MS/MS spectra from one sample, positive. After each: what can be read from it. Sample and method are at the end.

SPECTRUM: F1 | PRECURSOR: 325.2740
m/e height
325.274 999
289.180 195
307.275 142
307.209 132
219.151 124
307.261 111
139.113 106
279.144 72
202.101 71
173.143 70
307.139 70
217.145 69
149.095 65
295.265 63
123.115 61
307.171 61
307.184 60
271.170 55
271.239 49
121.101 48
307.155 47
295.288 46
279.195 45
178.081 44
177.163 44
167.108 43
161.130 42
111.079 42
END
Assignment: Ion formula probably C20H37O3+. RT = 973 s

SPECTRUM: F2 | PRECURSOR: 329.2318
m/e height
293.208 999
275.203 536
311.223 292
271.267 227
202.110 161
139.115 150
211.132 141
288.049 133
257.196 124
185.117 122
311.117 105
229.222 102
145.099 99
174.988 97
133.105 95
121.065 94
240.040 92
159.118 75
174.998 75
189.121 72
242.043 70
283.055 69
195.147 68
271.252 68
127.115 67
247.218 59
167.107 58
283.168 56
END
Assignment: Likely formula C18H32O5 ([M+H]+, ion C18H33O5+). RT = 984 s

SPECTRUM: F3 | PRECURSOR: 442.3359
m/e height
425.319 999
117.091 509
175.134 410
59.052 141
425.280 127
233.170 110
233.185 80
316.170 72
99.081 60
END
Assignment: Ion formula probably C21H48NO8+. This ion alone may not settle the call. RT = 969 s

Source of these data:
Acquired on: TripleTOF 5600
Method: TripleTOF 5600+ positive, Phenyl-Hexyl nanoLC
Run type: pooled QC
Project: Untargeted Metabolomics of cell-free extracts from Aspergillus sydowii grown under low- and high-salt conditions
